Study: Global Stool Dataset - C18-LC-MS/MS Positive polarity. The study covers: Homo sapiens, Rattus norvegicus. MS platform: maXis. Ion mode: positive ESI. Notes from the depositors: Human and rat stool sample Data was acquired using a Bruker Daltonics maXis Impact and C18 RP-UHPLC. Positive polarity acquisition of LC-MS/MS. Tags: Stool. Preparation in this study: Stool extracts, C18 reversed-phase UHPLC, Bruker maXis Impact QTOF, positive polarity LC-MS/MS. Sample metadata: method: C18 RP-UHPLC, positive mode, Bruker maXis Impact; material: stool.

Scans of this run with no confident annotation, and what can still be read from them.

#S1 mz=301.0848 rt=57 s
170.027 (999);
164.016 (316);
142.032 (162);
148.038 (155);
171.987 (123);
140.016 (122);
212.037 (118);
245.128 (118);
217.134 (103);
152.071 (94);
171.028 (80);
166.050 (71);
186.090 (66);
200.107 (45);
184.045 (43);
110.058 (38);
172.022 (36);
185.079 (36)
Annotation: Tentative composition C12H17N2O5S+.
Annotated peaks: 140.016 = C6H6NOS+ loss of C6H11NO4; 142.032 = C6H8NOS+ loss of C6H9NO4; 148.038 = C8H6NO2+ loss of C4H11NO3S; 152.071 = C8H10NO2+ loss of C4H7NO3S; 164.016 = C8H6NOS+ loss of C4H11NO4; 166.050 = C8H8NO3+ loss of C4H9NO2S; 170.027 = C7H8NO2S+ loss of C5H9NO3; 212.037 = C9H10NO3S+ loss of C3H7NO2

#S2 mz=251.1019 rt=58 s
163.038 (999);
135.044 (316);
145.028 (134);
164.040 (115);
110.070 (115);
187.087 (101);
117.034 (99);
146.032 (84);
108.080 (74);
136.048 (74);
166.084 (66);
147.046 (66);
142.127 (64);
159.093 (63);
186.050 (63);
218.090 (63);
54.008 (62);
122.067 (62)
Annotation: Ion C12H15N2O4+, likely [M+H]+ of C12H14N2O4; structure open.
Annotated peaks: 108.080 = C7H10N+ loss of C5H5NO4; 117.034 = C8H5O+ loss of C4H10N2O3; 135.044 = C8H7O2+ loss of C4H8N2O2; 145.028 = C9H5O2+ loss of C3H10N2O2; 163.038 = C9H7O3+ loss of C3H8N2O; 187.087 = C11H11N2O+ loss of CH2O2 + H2O

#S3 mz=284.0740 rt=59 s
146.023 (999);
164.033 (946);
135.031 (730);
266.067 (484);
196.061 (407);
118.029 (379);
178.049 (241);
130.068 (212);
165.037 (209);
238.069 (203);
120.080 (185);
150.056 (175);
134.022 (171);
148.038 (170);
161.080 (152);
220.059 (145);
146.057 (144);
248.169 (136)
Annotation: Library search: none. No confident formula. Neutral losses: CH2O2 to 238.069. Small ions: 120.080 C8H10N+. Possible markers: 120.080 (phenylalanine immonium).

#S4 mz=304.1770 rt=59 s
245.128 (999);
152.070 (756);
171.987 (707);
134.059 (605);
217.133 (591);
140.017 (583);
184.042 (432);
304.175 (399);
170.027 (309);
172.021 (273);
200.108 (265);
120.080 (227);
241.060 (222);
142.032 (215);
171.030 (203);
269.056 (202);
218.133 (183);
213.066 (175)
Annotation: Tentative composition C14H26NO6+. This scan alone may not settle the call.

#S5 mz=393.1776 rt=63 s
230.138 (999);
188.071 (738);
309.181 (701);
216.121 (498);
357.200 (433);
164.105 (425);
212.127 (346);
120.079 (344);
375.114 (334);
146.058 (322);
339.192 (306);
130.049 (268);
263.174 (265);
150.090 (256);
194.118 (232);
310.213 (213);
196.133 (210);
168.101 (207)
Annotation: Tentative composition C21H26N2NaO4+.
Annotated peaks: 130.049 = C5H8NO3+; 146.058 = C7H9NNaO+; 150.090 = C9H12NO+; 164.105 = C8H15NNaO+; 168.101 = C9H14NO2+; 188.071 = C11H10NO2+; 194.118 = C11H16NO2+ loss of C10H10NNaO2; 196.133 = C11H18NO2+ loss of C10H8NNaO2; 212.127 = C11H18NO3+ loss of C10H8NNaO; 216.121 = C8H19NNaO4+ loss of C13H7N; 230.138 = C11H20NO4+ loss of C10H6NNa; 263.174 = C15H23N2O2+ loss of C6H3NaO2

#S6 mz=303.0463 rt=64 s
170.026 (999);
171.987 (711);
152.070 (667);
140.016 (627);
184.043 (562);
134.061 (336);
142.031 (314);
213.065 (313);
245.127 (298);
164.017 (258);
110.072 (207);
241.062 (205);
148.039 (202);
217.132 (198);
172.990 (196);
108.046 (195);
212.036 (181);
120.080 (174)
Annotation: Tentative composition C11H15N2O4S2+.
Annotated peaks: 120.080 = C8H10N+ loss of C3H5NO4S2; 140.016 = C6H6NOS+ loss of C5H9NO3S; 148.039 = C8H6NO2+ loss of C3H9NO2S2; 152.070 = C8H10NO2+ loss of C3H5NO2S2; 170.026 = C7H8NO2S+ loss of C4H7NO2S; 184.043 = C8H10NO2S+ loss of C3H5NO2S; 241.062 = C10H13N2O3S+ loss of CH2OS

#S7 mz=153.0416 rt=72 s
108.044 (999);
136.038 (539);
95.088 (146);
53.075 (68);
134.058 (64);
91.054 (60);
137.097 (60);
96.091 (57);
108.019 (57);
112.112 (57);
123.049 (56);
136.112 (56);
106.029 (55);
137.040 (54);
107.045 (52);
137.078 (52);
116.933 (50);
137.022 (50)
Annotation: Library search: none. No confident formula.

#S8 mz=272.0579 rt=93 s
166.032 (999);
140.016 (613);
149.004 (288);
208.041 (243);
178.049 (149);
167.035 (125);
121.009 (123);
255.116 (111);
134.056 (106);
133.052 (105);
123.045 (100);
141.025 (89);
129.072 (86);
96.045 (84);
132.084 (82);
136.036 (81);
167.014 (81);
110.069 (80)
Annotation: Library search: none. No confident formula. Neutral losses: CH2O2 + H2O to 208.041, C5H8O4 to 140.016. Small ions: 96.045 C5H6NO+.
